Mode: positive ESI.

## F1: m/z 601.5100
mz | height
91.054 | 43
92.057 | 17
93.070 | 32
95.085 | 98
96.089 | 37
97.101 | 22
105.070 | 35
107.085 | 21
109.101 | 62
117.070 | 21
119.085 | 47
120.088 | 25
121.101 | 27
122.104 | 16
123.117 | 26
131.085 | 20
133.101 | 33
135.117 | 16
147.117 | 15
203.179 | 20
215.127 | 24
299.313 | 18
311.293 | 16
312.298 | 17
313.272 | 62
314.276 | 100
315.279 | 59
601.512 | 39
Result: Small ions: 147.117 C11H15+, 135.117 C10H15+, 133.101 C10H13+, 131.085 C10H11+, 123.117 C9H15+, 121.101 C9H13+, 119.085 C9H11+, 117.070 C9H9+, 109.101 C8H13+, 107.085 C8H11+, 105.070 C8H9+, 97.101 C7H13+, 95.085 C7H11+, 93.070 C7H9+, 91.054 C7H7+. Commonly read as 91.054 (benzyl or tropylium), though other structures fit. tR 1467 s.

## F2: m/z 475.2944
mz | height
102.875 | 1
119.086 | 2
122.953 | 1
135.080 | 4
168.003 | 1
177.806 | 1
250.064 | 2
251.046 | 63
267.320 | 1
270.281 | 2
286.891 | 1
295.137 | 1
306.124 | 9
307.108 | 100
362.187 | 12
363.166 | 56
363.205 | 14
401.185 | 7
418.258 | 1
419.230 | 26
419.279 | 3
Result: Best ion formula, uncertain: C28H44O4P+. The call may need more than this one scan. tR 1471 s.
Peak formulas, by exact mass: 251.046 C12H12O4P+; 307.108 C16H20O4P+
Structure candidates for C28H43O4P [M+H]+, most likely first: bis(2,4-ditert-butylphenyl) hydrogen phosphate, CC(C)(C)c1ccc(OP(=O)(O)Oc2ccc(C(C)(C)C)cc2C(C)(C)C)c(C(C)(C)C)c1, p=0.22; bis(3,5-ditert-butyl-4-hydroxyphenyl)phosphinic acid, CC(C)(C)c1cc(P(=O)(O)c2cc(C(C)(C)C)c(O)c(C(C)(C)C)c2)cc(C(C)(C)C)c1O, p=0.04; CC(C)(C)c1cc(-c2cc(C(C)(C)C)cc(C(C)(C)C)c2OP(O)O)c(O)c(C(C)(C)C)c1, p=0.03; bis(3,5-ditert-butylphenyl) hydrogen phosphate, CC(C)(C)c1cc(OP(=O)(O)Oc2cc(C(C)(C)C)cc(C(C)(C)C)c2)cc(C(C)(C)C)c1, p=0.03; none of these, p=0.68

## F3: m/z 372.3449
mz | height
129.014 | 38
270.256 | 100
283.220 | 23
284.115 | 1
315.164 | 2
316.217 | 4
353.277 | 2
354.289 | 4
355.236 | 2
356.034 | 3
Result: Best ion formula, uncertain: C22H46NO3+. This scan alone may not settle the call. tR 1475 s.

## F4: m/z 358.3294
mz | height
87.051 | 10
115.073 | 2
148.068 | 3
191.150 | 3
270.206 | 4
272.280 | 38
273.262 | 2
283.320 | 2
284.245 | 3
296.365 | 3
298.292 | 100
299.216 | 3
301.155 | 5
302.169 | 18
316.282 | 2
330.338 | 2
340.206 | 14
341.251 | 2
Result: Ion formula C21H44NO3+; adduct and structure open. This scan alone may not settle the call. Some main peaks are unassigned, so the spectrum may be mixed. tR 1478 s.

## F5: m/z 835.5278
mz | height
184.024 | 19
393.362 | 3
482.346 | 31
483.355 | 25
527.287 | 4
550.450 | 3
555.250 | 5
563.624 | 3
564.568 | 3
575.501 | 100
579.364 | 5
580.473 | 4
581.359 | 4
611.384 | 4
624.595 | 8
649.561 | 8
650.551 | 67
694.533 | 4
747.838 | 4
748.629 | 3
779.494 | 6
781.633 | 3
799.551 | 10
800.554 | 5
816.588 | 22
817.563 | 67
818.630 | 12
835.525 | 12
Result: Likely formula C43H79O13P ([M+H]+, ion C43H80O13P+). tR 1481 s.

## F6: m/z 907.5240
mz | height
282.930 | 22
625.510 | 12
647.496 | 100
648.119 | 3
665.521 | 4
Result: Likely formula C47H81O13P ([M+Na]+, ion C47H81NaO13P+). This scan alone may not settle the call. tR 1483 s.
Peak formulas, by exact mass: 665.521 C38H75NaO5P+

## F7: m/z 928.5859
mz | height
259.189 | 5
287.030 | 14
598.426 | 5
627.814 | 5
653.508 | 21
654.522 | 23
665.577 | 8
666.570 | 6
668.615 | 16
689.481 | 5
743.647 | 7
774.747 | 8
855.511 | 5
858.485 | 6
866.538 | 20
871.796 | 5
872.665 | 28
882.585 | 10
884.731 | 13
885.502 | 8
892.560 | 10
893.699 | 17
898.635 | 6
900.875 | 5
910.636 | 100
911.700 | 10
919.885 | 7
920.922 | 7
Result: Best ion formula, uncertain: C49H87NO13P+. tR 1494 s.

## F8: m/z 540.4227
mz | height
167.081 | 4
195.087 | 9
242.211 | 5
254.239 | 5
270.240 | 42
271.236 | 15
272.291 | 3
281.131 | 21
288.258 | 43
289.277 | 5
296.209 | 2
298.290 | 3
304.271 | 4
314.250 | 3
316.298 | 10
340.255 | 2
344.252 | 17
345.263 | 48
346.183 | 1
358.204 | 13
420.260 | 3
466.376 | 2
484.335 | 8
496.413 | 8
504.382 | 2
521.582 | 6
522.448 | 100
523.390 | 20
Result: Best ion formula, uncertain: C31H58NO6+. tR 1495 s.

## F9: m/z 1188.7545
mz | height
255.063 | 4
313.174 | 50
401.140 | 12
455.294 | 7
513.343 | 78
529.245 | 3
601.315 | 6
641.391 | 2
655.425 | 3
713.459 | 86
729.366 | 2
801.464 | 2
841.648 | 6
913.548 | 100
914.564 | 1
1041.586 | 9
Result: Best ion formula, uncertain: C63H106N5O16+. This scan alone may not settle the call. tR 1500 s.
Peak formulas, by exact mass: 313.174 C15H25N2O5+; 713.459 C42H65O9+; 841.648 C47H89N2O10+

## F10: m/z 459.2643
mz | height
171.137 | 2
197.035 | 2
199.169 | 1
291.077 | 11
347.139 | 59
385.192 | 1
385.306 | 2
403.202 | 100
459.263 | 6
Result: Best ion formula, uncertain: C27H40O4P+. tR 1504 s.
Peak formulas, by exact mass: 291.077 C15H16O4P+; 347.139 C19H24O4P+; 403.202 C23H32O4P+ (C4H8 lost); 459.263 C27H40O4P+ precursor

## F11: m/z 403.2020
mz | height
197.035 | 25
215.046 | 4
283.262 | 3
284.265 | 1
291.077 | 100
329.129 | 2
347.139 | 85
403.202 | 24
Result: Best ion formula, uncertain: C23H32O4P+. tR 1505 s.
Peak formulas, by exact mass: 197.035 C9H10O3P+; 291.077 C15H16O4P+; 347.139 C19H24O4P+ (C4H8 lost); 403.202 C23H32O4P+ precursor
Structure candidates for C23H31O4P [M+H]+, most likely first: Cc1cc2c(c(C(C)(C)C)c1)OP(=O)(O)Oc1c(cc(C)cc1C(C)(C)C)C2, p=0.31; none of these, p=0.69

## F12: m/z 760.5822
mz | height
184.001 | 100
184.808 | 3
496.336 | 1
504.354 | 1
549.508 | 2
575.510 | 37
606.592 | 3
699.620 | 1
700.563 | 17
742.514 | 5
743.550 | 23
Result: Best ion formula, uncertain: C42H83NO8P+. This scan alone may not settle the call. tR 1506 s.

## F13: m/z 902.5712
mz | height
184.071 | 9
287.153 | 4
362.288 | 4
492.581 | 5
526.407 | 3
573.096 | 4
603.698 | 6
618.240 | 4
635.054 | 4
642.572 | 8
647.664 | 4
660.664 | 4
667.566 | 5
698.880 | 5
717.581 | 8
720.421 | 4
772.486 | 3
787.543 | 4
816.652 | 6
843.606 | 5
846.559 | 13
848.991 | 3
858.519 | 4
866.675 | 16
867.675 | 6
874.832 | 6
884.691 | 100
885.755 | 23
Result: Best ion formula, uncertain: C47H85NO13P+. This ion alone may not settle the call. Some main peaks are unassigned, so the spectrum may be mixed. tR 1509 s.

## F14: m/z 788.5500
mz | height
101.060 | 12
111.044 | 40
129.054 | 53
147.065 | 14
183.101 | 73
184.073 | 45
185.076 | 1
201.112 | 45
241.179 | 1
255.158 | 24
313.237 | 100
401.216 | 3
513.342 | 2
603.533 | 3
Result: Small ions: 147.065 C6H11O4+, 129.054 C6H9O3+, 111.044 C6H7O2+, 101.060 C5H9O2+. tR 1512 s.

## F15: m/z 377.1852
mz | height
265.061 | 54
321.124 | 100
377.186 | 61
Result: Best ion formula, uncertain: C21H30O4P+. tR 1516 s.
Peak formulas, by exact mass: 265.061 C13H14O4P+; 321.124 C17H22O4P+ (C4H8 lost); 377.186 C21H30O4P+ precursor
Structure candidates for C21H29O4P [M+H]+, most likely first: bis(4-tert-butylphenyl) methyl phosphate, COP(=O)(Oc1ccc(C(C)(C)C)cc1)Oc1ccc(C(C)(C)C)cc1, p=0.21; bis(2-tert-butylphenyl) methyl phosphate, COP(=O)(Oc1ccccc1C(C)(C)C)Oc1ccccc1C(C)(C)C, p=0.04; none of these, p=0.75

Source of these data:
Source: Homo sapiens
Acquired on: LTQ Orbitrap Velos
Study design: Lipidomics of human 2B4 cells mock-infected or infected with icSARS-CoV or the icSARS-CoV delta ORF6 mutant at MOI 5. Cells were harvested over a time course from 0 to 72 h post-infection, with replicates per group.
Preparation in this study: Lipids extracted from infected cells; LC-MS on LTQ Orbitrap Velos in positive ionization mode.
Run details: dose: MOI 5; time: 24 h post-infection; treatment: mock infection; strain: 2B4; material: cells; method: lipidomics, positive ionization, LTQ Orbitrap Velos
Data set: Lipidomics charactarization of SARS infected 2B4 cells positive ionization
